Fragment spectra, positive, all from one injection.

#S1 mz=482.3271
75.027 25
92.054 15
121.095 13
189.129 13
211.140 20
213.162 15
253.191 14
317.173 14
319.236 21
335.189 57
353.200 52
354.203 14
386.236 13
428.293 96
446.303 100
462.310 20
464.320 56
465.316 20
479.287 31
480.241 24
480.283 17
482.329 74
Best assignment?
Composition C27H48NO4S+; not identified further. This scan alone may not settle the call. RT 317 s.

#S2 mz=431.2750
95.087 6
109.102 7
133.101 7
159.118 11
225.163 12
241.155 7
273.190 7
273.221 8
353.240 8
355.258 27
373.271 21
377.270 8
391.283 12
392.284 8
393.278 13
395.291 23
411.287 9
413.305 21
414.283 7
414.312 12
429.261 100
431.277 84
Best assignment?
Composition C24H40NaO5+; not identified further. This scan alone may not settle the call. RT 316 s.

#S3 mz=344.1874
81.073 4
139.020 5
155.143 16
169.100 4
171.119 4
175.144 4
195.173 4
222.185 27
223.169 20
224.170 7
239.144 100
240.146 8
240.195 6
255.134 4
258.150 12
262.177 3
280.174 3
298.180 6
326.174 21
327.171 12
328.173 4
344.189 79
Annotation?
C17H30NO4S+; most likely C17H29NO4S as [M+H]+. No structure assigned. RT 322 s.

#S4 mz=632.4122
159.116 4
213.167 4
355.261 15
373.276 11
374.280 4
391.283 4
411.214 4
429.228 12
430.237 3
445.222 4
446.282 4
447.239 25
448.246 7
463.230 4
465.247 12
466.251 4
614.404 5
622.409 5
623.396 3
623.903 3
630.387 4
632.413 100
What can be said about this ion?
Tentative composition C36H58NO8+. This scan alone may not settle the call. RT 311 s.

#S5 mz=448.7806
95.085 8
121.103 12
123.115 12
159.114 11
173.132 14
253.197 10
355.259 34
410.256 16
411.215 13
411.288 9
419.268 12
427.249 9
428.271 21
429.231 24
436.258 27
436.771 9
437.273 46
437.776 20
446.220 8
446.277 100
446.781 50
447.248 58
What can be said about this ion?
Fragments with one fitting formula: 173.132 C13H17+, 95.085 C7H11+. RT 313 s.

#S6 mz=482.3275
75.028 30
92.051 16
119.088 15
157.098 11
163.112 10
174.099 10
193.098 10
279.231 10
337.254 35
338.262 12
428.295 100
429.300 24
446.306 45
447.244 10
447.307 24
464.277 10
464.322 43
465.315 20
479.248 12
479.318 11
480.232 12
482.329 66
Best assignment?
Composition C27H48NO4S+; not identified further. This scan alone may not settle the call. RT 314 s.

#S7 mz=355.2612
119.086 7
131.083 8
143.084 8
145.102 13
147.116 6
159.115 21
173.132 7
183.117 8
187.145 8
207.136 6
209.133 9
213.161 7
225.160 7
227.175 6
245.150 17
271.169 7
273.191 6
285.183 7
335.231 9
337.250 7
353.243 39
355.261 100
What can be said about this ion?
Assigned ions: 183.117 C14H15+, 159.115 C12H15+, 143.084 C11H11+. Composition C24H35O2+; not identified further. RT 311 s.

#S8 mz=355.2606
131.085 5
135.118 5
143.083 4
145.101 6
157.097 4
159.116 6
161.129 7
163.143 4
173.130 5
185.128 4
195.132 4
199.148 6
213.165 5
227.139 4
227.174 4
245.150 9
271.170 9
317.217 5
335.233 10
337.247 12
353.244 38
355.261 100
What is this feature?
Composition C24H35O2+; not identified further. This scan alone may not settle the call. RT 312 s.

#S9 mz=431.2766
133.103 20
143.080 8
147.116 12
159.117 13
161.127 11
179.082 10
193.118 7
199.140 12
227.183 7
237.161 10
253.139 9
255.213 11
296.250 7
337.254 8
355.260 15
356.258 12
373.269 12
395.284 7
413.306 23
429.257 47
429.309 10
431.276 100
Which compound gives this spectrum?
Tentative composition C24H40NaO5+. This scan alone may not settle the call. RT 314 s.

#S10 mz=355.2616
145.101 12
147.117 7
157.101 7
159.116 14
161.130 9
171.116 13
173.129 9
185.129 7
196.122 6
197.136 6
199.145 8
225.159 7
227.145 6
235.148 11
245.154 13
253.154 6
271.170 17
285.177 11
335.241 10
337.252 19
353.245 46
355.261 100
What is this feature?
Composition C24H35O2+; not identified further. RT 309 s.

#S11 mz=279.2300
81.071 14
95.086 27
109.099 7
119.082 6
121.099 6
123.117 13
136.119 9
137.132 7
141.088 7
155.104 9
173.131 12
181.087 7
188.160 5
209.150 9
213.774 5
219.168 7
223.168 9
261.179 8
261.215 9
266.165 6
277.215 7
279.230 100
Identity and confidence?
Composition C18H31O2+; not identified further. This scan alone may not settle the call. RT 319 s.

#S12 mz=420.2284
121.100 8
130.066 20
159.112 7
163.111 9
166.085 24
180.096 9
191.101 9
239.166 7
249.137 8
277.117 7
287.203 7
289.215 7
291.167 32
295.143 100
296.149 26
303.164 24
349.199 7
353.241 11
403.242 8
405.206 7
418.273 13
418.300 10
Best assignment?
Tentative composition C25H30N3O3+. This scan alone may not settle the call. RT 317 s.

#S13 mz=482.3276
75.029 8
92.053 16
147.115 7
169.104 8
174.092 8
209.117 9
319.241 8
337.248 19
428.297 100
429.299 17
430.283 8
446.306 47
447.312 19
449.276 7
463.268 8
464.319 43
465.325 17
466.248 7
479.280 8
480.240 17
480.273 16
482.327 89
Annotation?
[M+H]+ of C27H47NO4S; a weak lead is CSCCNC(=O)CCC(C)C1CCC2C3C(O)CC4CC(O)CCC4(C)C3CC(O)C12C or something close to it. Class: Steroids and steroid derivatives. This scan alone may not settle the call. RT 315 s.
Candidates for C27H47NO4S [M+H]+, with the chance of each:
- CSCCNC(=O)CCC(C)C1CCC2C3C(O)CC4CC(O)CCC4(C)C3CC(O)C12C 0.37
- CSCCNC(=O)CCC(C)C1CCC2C3C(O)C(O)C4CC(O)CCC4(C)C3CCC12C 0.11
- none of these 0.52

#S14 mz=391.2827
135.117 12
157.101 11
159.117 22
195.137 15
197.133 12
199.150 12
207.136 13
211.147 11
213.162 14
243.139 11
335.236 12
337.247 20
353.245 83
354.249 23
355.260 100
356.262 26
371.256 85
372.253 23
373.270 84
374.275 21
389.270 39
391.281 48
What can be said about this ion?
Composition C24H39O4+; not identified further. RT 322 s.

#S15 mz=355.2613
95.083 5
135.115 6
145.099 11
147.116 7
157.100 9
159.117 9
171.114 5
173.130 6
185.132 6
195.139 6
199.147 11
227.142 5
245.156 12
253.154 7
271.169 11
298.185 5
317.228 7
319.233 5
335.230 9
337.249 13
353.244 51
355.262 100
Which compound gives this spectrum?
Composition C24H35O2+; not identified further. This scan alone may not settle the call. RT 310 s.

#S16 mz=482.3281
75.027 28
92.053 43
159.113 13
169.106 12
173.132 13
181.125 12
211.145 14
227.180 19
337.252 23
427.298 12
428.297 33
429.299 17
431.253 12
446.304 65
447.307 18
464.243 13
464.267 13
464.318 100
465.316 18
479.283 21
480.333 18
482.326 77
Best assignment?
[M+H]+ of C27H47NO4S; a weak lead is CSCCNC(=O)CCC(C)C1CCC2C3C(O)CC4CC(O)CCC4(C)C3CC(O)C12C or something close to it. Class: Steroids and steroid derivatives. This scan alone may not settle the call. RT 312 s.
Candidates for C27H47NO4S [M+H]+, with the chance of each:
- CSCCNC(=O)CCC(C)C1CCC2C3C(O)CC4CC(O)CCC4(C)C3CC(O)C12C 0.37
- CSCCNC(=O)CCC(C)C1CCC2C3C(O)C(O)C4CC(O)CCC4(C)C3CCC12C 0.11
- none of these 0.52

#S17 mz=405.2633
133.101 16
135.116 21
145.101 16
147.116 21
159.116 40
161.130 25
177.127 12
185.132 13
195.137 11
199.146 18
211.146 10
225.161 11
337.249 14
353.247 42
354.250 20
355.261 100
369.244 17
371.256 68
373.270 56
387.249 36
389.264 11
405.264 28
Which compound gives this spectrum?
Composition C24H37O5+; not identified further. RT 321 s.

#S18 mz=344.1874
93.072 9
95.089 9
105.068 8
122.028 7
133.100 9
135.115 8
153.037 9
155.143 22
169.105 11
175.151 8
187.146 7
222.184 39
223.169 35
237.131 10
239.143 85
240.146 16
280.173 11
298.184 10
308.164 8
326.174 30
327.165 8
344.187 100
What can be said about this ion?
Assigned ions: 239.143 C17H19O+, 222.184 C14H24NO+. C17H30NO4S+; most likely C17H29NO4S as [M+H]+. No structure assigned. RT 323 s.

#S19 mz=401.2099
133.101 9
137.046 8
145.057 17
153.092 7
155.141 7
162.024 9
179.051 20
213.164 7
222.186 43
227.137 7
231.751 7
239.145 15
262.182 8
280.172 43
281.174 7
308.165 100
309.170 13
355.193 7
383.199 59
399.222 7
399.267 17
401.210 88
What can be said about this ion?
Fragments: 383.199 C19H31N2O4S+, 308.165 C17H26NO2S+. C19H33N2O5S+; most likely C19H32N2O5S as [M+H]+. No structure assigned. RT 318 s.

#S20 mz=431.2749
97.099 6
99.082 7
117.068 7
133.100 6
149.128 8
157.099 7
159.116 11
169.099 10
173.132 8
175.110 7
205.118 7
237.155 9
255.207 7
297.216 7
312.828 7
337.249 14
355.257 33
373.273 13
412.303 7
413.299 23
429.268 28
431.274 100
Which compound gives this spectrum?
Tentative composition C24H40NaO5+. This scan alone may not settle the call. RT 313 s.

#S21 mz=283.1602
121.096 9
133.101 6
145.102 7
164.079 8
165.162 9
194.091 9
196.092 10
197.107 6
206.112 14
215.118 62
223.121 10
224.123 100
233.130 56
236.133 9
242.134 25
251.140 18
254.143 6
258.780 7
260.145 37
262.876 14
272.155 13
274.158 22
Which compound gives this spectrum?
Tentative composition C12H24N2NaO4+. This scan alone may not settle the call. Much of the strong signal is not assigned to this ion. RT 315 s.

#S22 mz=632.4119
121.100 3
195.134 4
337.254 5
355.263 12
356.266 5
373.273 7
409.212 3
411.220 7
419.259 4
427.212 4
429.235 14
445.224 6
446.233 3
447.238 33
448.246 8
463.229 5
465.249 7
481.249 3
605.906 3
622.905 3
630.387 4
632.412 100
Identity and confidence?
Tentative composition C36H58NO8+. This scan alone may not settle the call. RT 309 s.

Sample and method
Organism or sample type: Mus musculus
MS platform: maXis
Preparation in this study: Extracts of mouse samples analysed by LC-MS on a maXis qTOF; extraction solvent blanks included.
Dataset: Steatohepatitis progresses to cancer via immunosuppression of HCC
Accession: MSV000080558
